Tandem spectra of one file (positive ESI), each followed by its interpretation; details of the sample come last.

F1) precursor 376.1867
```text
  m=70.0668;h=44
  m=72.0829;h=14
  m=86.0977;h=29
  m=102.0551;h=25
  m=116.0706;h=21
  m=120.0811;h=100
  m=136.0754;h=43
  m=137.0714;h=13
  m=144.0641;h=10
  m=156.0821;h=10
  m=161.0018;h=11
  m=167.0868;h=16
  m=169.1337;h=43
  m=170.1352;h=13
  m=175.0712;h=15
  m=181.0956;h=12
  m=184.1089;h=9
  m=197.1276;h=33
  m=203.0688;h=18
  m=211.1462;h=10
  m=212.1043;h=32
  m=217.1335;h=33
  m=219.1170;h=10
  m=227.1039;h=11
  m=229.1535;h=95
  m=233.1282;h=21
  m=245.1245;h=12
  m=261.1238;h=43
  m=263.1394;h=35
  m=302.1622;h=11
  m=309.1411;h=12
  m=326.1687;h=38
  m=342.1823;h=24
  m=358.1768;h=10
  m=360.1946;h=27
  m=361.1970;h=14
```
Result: Losses from the precursor: H2O to 358.1768. By mass alone: 156.0821 C11H10N+, 120.0811 C8H10N+, 116.0706 C5H10NO2+, 102.0551 C4H8NO2+, 86.0977 C5H12N+. Possible markers: 120.0811 (phenylalanine immonium), 86.0977 (leucine or isoleucine immonium). Formula: undetermined. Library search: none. Elutes at 174 s.

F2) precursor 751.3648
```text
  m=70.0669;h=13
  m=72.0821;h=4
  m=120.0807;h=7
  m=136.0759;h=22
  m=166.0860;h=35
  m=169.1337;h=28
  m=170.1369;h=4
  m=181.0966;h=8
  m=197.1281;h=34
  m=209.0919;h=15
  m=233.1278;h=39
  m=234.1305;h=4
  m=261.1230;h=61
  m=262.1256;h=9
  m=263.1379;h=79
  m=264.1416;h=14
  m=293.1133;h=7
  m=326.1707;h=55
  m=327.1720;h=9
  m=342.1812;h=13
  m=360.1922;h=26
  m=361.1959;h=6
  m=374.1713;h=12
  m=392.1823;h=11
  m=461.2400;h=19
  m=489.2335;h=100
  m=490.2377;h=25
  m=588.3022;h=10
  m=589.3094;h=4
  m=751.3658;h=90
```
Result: [M+H]+ of C38H50N6O10; probably CC(C)C(NC(=O)C1CCCN1C(=O)C(N)Cc1ccc(O)cc1)C(=O)NC(CCC(=O)O)C(=O)N1CCCC1C(=O)NC(Cc1ccccc1)C(=O)O or a near isomer. Likely class: Carboxylic acids and derivatives. Estimated probability 0.78. Elutes at 177 s.
Assigned peaks: 72.0821 C4H10N+; 120.0807 C8H10N+; 136.0759 C8H10NO+; 166.0860 C9H12NO2+; 169.1337 C9H17N2O+; 181.0966 C9H13N2O2+; 197.1281 C10H17N2O2+; 209.0919 C10H13N2O3+; 261.1230 C14H17N2O3+; 326.1707 C15H24N3O5+; 342.1812 C19H24N3O3+; 360.1922 C19H26N3O4+; 374.1713 C19H24N3O5+; 392.1823 C19H26N3O6+; 589.3094 C31H45N2O9+; 751.3658 precursor
Possible structures for C38H50N6O10 [M+H]+ (probability): CC(C)C(NC(=O)C1CCCN1C(=O)C(N)Cc1ccc(O)cc1)C(=O)NC(CCC(=O)O)C(=O)N1CCCC1C(=O)NC(Cc1ccccc1)C(=O)O: 78%; something else: 22%

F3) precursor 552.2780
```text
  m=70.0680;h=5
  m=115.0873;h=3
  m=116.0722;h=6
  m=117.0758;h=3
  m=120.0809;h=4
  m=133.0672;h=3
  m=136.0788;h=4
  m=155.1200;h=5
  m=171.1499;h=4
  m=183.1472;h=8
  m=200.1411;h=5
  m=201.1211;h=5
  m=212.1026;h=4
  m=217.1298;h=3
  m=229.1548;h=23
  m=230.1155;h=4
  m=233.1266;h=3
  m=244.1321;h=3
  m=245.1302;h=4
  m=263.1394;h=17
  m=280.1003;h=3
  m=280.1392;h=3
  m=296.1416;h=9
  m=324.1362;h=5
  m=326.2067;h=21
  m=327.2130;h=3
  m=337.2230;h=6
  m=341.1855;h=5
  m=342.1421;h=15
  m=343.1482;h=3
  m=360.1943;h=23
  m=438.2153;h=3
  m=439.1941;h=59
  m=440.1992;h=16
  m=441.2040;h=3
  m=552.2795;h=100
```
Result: C27H39N5NaO6+; most likely C27H39N5O6 as [M+Na]+. No structure assigned. Likely class: Polypeptides. A better scan would help confirm this. Estimated probability 0.93. Elutes at 179 s.
Assigned peaks: 115.0873 C5H11N2O+; 120.0809 C8H10N+; 171.1499 C9H19N2O+; 183.1472 C8H20N2NaO+; 201.1211 C7H18N2NaO3+; 212.1026 C9H14N3O3+; 217.1298 C8H17N4O3+; 229.1548 C11H21N2O3+; 324.1362 C18H18N3O3+; 439.1941 C21H28N4NaO5+; 552.2795 precursor
Possible structures for C27H39N5O6 [M+Na]+ (probability): CCC(C)C(NC(=O)C1CCCN1C(=O)C(Cc1ccccc1)NC(=O)C1CCCN1C(=O)CN)C(=O)O: 43%; CC(C)CC(NC(=O)C1CCCN1C(=O)C(Cc1ccccc1)NC(=O)C1CCCN1C(=O)CN)C(=O)O: 10%; something else: 47%

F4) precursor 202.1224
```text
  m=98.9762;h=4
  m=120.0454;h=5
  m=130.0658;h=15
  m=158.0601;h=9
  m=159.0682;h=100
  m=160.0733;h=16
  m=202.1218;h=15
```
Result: [M+H]+ of C13H15NO, probably 2-butyl-1H-quinolin-4-one, CCCCc1cc(=O)c2ccccc2[nH]1. Likely class: Quinolines and derivatives. Estimated probability 0.75. Elutes at 183 s.
Assigned peaks: 120.0454 C7H6NO+ loss of C6H10; 130.0658 C9H8N+ loss of C4H8O; 158.0601 C10H8NO+ loss of C3H8; 159.0682 C10H9NO+•; 202.1218 precursor
Possible structures for C13H15NO [M+H]+ (probability): 2-butyl-1H-quinolin-4-one, CCCCc1cc(=O)c2ccccc2[nH]1: 75%; 2-(2-methylpropyl)-1H-quinolin-4-one, CC(C)Cc1cc(=O)c2ccccc2[nH]1: 3%; something else: 22%

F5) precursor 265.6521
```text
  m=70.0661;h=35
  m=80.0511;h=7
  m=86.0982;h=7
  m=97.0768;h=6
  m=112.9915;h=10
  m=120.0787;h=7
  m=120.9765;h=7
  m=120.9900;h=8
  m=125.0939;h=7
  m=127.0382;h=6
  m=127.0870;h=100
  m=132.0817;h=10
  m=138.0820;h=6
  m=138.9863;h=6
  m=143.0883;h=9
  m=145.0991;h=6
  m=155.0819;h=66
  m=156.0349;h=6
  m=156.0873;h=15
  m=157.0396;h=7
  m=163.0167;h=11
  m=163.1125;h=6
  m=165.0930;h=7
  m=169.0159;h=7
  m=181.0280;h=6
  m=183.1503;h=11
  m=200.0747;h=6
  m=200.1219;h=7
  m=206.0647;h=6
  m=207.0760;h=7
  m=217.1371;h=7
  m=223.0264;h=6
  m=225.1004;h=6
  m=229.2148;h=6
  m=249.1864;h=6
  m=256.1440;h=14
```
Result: Formula: undetermined. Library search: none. Elutes at 184 s.

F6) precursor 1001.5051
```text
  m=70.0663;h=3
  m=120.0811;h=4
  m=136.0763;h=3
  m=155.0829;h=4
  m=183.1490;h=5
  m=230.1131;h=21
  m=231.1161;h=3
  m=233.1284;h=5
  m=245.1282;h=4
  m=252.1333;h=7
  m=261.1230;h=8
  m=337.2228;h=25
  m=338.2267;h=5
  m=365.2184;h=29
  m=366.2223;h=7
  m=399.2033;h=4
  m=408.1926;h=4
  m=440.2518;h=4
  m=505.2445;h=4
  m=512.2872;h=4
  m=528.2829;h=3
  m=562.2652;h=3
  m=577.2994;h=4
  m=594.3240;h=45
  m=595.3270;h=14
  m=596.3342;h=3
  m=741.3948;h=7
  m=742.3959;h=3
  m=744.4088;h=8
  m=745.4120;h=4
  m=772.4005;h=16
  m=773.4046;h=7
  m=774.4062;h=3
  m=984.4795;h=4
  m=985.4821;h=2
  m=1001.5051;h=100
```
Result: Tentatively CCC(C)C(NC(=O)C1CCCN1C(=O)CNC(=O)C1CCCN1C(=O)C(Cc1ccccc1)NC(=O)C1CCCN1C(=O)C(N)Cc1ccc(O)cc1)C(=O)N1CCCC1C(=O)NC(CC(N)=O)C(=O)O or a related isomer (C50H68N10O12, [M+H]+). Likely class: Carboxylic acids and derivatives. Estimated probability 0.51. Elutes at 186 s.
Assigned peaks: 70.0663 C4H8N+; 120.0811 C8H10N+; 136.0763 C8H10NO+; 155.0829 C7H11N2O2+; 183.1490 C10H19N2O+; 230.1131 C9H16N3O4+; 233.1284 C13H17N2O2+; 245.1282 C14H17N2O2+; 984.4795 C50H66N9O12+ loss of NH3; 985.4821 C49H65N10O12+ loss of CH4; 1001.5051 precursor
Possible structures for C50H68N10O12 [M+H]+ (probability): CCC(C)C(NC(=O)C1CCCN1C(=O)CNC(=O)C1CCCN1C(=O)C(Cc1ccccc1)NC(=O)C1CCCN1C(=O)C(N)Cc1ccc(O)cc1)C(=O)N1CCCC1C(=O)NC(CC(N)=O)C(=O)O: 38%; something else: 62%

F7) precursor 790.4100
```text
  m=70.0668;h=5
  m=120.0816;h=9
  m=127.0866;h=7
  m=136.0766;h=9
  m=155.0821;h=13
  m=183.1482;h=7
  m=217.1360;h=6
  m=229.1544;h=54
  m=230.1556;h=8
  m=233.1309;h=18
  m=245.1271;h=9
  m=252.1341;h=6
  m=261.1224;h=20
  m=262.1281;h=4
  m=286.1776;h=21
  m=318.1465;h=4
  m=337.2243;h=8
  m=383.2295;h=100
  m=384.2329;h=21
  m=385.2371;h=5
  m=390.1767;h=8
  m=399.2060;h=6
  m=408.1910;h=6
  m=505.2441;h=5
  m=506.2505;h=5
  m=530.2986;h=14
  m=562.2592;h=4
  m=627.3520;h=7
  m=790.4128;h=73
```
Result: [M+H]+ of C41H55N7O9; probably CCC(C)C(NC(=O)C1CCCN1C(=O)CNC(=O)C1CCCN1C(=O)C(Cc1ccccc1)NC(=O)C1CCCN1C(=O)C(N)Cc1ccc(O)cc1)C(=O)O or a near isomer. Estimated probability 0.72. Elutes at 190 s.
Assigned peaks: 120.0816 C8H10N+; 127.0866 C6H11N2O+; 136.0766 C8H10NO+; 155.0821 C7H11N2O2+; 229.1544 C11H21N2O3+; 252.1341 C12H18N3O3+; 530.2986 C27H40N5O6+; 790.4128 precursor
Possible structures for C41H55N7O9 [M+H]+ (probability): CCC(C)C(NC(=O)C1CCCN1C(=O)CNC(=O)C1CCCN1C(=O)C(Cc1ccccc1)NC(=O)C1CCCN1C(=O)C(N)Cc1ccc(O)cc1)C(=O)O: 72%; something else: 28%

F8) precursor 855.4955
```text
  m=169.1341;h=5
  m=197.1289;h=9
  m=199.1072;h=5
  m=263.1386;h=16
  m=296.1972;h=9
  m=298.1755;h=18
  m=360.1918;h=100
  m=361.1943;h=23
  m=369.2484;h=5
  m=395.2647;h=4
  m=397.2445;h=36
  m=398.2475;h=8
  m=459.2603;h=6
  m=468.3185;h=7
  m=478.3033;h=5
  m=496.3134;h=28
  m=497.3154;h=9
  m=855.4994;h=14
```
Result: Tentatively CC(C)C(NC(=O)C(NC(=O)C1CCCN1C(=O)C(N)C(C)O)C(C)C)C(=O)NC(C(=O)N1CCCC1C(=O)N1CCCC1C(=O)NC(Cc1ccccc1)C(=O)O)C(C)C or a related isomer (C43H66N8O10, [M+H]+). Likely class: Polypeptides. Estimated probability 0.61. Elutes at 195 s.
Assigned peaks: 169.1341 C9H17N2O+; 197.1289 C10H17N2O2+; 199.1072 C9H15N2O3+; 296.1972 C15H26N3O3+; 855.4994 precursor
Possible structures for C43H66N8O10 [M+H]+ (probability): CC(C)C(NC(=O)C(NC(=O)C1CCCN1C(=O)C(N)C(C)O)C(C)C)C(=O)NC(C(=O)N1CCCC1C(=O)N1CCCC1C(=O)NC(Cc1ccccc1)C(=O)O)C(C)C: 61%; something else: 39%

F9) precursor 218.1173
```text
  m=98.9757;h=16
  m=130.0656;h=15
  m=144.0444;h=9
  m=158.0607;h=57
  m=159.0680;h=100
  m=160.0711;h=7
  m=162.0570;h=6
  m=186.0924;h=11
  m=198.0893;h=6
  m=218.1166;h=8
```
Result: C13H16NO2+; most likely C13H15NO2 as [M+H]+. No structure assigned. Likely class: Quinolines and derivatives. A better scan would help confirm this. Estimated probability 0.92. Elutes at 198 s.
Assigned peaks: 130.0656 C9H8N+ loss of C4H8O2; 144.0444 C9H6NO+ loss of C4H10O; 158.0607 C10H8NO+ loss of C3H8O; 159.0680 C10H9NO+•; 186.0924 C12H12NO+ loss of CH4O; 218.1166 precursor
Possible structures for C13H15NO2 [M+H]+ (probability): 2-butyl-1-hydroxyquinolin-4-one, CCCCc1cc(=O)c2ccccc2n1O: 9%; CC(C)Cc1cc(=O)c2ccccc2n1O (in silico): 5%; something else: 86%

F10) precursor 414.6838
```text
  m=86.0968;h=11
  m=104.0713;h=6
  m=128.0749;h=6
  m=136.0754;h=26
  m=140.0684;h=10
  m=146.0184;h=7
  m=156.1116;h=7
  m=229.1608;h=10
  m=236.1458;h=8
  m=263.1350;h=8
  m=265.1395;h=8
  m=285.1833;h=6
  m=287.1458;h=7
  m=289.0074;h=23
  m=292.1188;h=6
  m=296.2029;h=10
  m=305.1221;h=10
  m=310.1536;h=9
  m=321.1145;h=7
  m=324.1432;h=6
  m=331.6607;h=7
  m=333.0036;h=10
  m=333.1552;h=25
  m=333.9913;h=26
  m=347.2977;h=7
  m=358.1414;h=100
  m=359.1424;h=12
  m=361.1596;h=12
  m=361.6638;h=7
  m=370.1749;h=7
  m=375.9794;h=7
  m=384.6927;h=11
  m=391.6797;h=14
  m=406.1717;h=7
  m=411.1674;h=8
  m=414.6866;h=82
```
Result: By mass alone: 104.0713 C4H10NO2+, 86.0968 C5H12N+. Formula: undetermined. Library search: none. Elutes at 199 s.

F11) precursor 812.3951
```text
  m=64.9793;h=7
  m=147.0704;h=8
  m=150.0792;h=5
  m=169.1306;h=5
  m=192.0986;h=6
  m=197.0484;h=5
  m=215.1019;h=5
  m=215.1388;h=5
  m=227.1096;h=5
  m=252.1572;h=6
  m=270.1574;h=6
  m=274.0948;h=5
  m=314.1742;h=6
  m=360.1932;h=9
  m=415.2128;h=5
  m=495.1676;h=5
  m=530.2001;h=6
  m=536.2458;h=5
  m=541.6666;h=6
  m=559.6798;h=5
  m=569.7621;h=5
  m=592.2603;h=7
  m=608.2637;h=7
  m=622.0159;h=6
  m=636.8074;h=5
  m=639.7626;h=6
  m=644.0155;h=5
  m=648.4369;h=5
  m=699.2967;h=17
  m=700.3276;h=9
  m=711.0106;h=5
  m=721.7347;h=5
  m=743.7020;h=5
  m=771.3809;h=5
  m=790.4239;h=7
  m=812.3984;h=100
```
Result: Tentatively CCC(C)C(NC(=O)C1CCCN1C(=O)CNC(=O)C1CCCN1C(=O)C(Cc1ccccc1)NC(=O)C1CCCN1C(=O)C(N)Cc1ccc(O)cc1)C(=O)O or a related isomer (C41H55N7O9, [M+Na]+). This ion alone may not settle the call. Estimated probability 0.66. Elutes at 200 s.
Assigned peaks: 150.0792 C8H10N2O+•; 169.1306 C7H18N2NaO+; 197.0484 C12H7NO2+•; 215.1388 C10H19N2O3+; 771.3809 C40H54N5NaO9+•; 812.3984 precursor

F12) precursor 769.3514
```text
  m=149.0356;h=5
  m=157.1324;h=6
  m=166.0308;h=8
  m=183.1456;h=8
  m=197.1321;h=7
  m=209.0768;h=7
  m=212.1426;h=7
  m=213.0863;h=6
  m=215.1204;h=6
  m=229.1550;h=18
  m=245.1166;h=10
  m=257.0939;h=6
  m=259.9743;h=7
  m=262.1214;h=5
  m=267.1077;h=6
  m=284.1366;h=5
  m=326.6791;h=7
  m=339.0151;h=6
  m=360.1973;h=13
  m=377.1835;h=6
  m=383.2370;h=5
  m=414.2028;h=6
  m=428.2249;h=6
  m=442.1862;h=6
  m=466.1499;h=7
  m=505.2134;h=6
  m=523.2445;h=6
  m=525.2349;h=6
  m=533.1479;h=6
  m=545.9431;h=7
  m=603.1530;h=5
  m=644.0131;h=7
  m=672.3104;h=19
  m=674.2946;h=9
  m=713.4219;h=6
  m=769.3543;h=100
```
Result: C39H50N6NaO9+; most likely C39H50N6O9 as [M+Na]+. No structure assigned. This ion alone may not settle the call. Estimated probability 0.87. Elutes at 221 s.
Assigned peaks: 197.1321 C15H17+; 229.1550 C11H21N2O3+; 769.3543 precursor

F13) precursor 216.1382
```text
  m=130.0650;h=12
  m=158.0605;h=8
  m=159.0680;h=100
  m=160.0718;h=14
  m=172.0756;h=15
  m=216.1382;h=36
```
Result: Tentatively Pseudane V, CCCCCc1cc(=O)c2ccccc2[nH]1 (C14H17NO, [M+H]+). Likely class: Quinolines and derivatives. Estimated probability 0.55. Elutes at 222 s.
Assigned peaks: 130.0650 C9H8N+ loss of C5H10O; 158.0605 C10H8NO+ loss of C4H10; 159.0680 C10H9NO+•; 172.0756 C11H10NO+ loss of C3H8; 216.1382 precursor
Possible structures for C14H17NO [M+H]+ (probability): Pseudane V, CCCCCc1cc(=O)c2ccccc2[nH]1: 55%; 2-isopentylquinoline-4-one, CC(C)CCc1cc(=O)c2ccccc2[nH]1: 10%; something else: 35%

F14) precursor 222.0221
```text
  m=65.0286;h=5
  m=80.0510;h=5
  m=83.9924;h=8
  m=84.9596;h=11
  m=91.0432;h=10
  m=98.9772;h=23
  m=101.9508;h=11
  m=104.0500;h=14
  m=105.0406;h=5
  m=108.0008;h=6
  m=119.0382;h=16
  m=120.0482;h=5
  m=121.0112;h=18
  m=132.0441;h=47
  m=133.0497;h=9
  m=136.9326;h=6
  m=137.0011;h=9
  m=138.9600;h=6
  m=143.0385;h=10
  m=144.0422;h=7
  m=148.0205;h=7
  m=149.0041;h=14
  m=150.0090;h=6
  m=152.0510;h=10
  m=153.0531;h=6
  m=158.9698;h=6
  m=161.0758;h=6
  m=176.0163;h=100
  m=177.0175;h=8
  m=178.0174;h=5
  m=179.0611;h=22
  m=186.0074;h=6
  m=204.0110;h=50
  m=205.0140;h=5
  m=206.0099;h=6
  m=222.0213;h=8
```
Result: C10H8NO3S+; most likely C10H7NO3S as [M+H]+. No structure assigned. A better scan would help confirm this. Estimated probability 0.87. Elutes at 222 s.
Assigned peaks: 98.9772 C3HNOS+•; 104.0500 C7H6N+; 121.0112 C7H5S+; 132.0441 C8H6NO+ loss of C2H2O2S; 176.0163 C9H6NOS+ loss of CH2O2; 204.0110 C10H6NO2S+ loss of H2O; 222.0213 precursor

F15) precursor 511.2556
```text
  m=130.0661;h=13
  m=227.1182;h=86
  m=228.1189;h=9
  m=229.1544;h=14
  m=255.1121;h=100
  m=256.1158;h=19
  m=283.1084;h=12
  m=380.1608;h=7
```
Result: C27H35N4O6+; most likely C27H34N4O6 as [M+H]+. No structure assigned. A better scan would help confirm this. Estimated probability 0.88. Elutes at 224 s.
Assigned peaks: 130.0661 C9H8N+; 227.1182 C14H15N2O+; 229.1544 C11H21N2O3+; 255.1121 C15H15N2O2+; 283.1084 C16H15N2O3+; 380.1608 C21H22N3O4+

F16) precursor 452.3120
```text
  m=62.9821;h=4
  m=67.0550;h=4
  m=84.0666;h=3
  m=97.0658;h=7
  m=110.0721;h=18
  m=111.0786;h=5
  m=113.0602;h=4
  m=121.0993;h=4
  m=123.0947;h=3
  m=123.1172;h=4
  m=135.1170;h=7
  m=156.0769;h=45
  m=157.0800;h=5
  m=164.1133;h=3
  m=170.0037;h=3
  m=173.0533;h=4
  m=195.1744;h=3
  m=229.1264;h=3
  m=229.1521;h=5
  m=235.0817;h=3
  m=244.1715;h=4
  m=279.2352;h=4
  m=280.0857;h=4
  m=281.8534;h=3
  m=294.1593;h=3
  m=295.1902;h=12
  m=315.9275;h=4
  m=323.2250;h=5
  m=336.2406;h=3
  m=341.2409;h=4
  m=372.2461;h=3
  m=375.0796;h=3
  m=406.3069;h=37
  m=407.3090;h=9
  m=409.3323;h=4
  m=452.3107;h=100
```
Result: C24H42N3O5+; most likely C24H41N3O5 as [M+H]+. No structure assigned. Estimated probability 0.75. Elutes at 227 s.
Assigned peaks: 67.0550 C5H7+; 97.0658 C6H9O+; 110.0721 C5H8N3+; 113.0602 C6H9O2+; 123.1172 C9H15+; 135.1170 C10H15+; 156.0769 C6H10N3O2+; 195.1744 C13H23O+; 244.1715 C16H22NO+; 295.1902 C17H27O4+; 323.2250 C22H29NO+•; 406.3069 C23H40N3O3+ loss of CH2O2; 452.3107 precursor
Possible structures for C24H41N3O5 [M+H]+ (probability): O=C(O)CCCCCCCCCCCCCCCCC(=O)NC(Cc1cnc[nH]1)C(=O)O (in silico): 11%; something else: 89%

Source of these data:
Organism: Pseudomonas aeruginosa
MS platform: maXis
Study design: Example dataset for a feature-based molecular networking protocol for metabolite annotation, using LC-MS/MS data from Pseudomonas aeruginosa PA14.
Strain: PA14
Method: Bruker maXis LC-MS/MS
Project: MIMB Feature Based Molecular Networking for Metabolite Annotation Sample Data
